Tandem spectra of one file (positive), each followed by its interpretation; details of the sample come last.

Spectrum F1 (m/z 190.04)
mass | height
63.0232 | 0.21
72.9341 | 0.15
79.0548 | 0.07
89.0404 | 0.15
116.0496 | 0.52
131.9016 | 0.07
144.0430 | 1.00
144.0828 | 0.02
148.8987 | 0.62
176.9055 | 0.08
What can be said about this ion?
Likely inorganic or metal-containing ion. This scan alone may not settle the call. RT 5.9 min.

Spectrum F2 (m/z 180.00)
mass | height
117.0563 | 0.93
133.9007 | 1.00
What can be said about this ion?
Likely inorganic or metal-containing ion. This scan alone may not settle the call. RT 5.9 min.

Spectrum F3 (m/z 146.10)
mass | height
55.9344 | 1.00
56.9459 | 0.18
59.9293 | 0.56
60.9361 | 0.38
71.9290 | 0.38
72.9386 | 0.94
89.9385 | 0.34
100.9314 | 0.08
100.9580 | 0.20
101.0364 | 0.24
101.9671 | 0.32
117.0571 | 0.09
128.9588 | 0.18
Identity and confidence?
Likely inorganic or metal-containing ion. RT 5.9 min.

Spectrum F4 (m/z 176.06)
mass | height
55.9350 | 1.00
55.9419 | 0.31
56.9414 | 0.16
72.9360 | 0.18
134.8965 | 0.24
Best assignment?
Likely inorganic or metal-containing ion. This scan alone may not settle the call. RT 5.9 min.

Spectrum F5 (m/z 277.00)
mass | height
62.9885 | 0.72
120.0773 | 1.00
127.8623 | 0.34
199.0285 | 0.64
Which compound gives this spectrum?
Likely inorganic or metal-containing ion. This scan alone may not settle the call. RT 5.9 min.

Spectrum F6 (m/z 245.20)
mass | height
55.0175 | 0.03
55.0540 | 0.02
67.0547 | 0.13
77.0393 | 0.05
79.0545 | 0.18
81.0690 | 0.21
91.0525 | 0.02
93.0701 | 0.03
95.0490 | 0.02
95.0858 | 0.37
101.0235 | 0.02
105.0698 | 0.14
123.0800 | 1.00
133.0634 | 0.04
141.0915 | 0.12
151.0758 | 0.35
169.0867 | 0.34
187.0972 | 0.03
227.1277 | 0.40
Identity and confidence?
Fragments with one fitting formula: 105.0698 C8H9+, 95.0858 C7H11+, 79.0545 C6H7+. No formula scored well. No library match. RT 6.0 min.

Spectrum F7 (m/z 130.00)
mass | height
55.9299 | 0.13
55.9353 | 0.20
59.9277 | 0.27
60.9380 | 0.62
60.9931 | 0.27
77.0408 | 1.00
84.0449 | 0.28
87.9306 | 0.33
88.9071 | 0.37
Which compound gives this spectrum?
Likely inorganic or metal-containing ion. This scan alone may not settle the call. RT 5.9 min.

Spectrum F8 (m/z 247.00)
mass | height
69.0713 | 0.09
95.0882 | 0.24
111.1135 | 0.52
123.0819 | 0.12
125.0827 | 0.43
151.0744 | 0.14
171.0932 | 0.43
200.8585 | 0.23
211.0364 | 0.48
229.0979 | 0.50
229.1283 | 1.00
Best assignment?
Likely inorganic or metal-containing ion. This scan alone may not settle the call. RT 6.0 min.

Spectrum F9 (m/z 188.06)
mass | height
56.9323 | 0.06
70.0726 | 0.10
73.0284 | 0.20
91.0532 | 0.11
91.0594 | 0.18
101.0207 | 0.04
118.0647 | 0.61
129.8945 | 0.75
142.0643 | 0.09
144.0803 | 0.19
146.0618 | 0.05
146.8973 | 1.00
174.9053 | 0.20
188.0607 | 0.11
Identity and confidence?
Likely inorganic or metal-containing ion. This scan alone may not settle the call. RT 5.9 min.

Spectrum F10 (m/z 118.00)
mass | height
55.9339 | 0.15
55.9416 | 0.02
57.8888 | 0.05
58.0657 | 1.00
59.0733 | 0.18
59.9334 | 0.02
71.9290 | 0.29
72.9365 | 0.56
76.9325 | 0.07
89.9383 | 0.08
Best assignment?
Likely inorganic or metal-containing ion. RT 5.9 min.

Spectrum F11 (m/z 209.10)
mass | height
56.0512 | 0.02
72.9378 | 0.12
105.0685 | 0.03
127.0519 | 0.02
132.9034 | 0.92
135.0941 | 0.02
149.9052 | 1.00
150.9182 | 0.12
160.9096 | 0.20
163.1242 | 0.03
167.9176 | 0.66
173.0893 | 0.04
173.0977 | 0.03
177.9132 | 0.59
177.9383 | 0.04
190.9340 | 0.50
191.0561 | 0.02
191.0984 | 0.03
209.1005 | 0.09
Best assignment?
Likely inorganic or metal-containing ion. RT 5.9 min.

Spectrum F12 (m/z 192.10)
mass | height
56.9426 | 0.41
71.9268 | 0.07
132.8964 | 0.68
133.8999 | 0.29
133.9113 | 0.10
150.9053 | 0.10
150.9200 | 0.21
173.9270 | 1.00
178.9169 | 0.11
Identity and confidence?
Likely inorganic or metal-containing ion. This scan alone may not settle the call. RT 5.9 min.

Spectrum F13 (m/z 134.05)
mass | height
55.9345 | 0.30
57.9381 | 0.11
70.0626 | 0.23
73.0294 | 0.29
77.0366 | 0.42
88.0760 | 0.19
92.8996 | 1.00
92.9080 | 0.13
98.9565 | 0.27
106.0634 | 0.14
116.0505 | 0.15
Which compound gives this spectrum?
Likely inorganic or metal-containing ion. This scan alone may not settle the call. RT 5.9 min.

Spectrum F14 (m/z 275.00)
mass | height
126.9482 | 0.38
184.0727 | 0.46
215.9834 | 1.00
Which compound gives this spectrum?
Likely inorganic or metal-containing ion. This scan alone may not settle the call. RT 5.9 min.

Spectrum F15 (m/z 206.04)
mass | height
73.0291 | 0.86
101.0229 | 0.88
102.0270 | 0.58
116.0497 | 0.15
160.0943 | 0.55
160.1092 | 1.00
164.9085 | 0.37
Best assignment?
Likely siloxane background ion. This scan alone may not settle the call. RT 5.9 min.

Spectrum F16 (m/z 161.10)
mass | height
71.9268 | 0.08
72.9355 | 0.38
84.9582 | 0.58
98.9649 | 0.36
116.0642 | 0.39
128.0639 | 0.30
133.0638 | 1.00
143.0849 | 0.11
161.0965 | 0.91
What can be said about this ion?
Likely inorganic or metal-containing ion. This scan alone may not settle the call. RT 5.9 min.

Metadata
Organism or sample type: Mus musculus
Mass spectrometer: ABI Sciex 5600 TripleTOF
Sample metadata: treatment: none (chow diet); material: serum; genotype: Ahr heterozygous (Ahr+/-); chromatography: Reversed phase; ACQUITY UPLC BEH C18 (100 x 2.1mm,1.7um)
Dataset: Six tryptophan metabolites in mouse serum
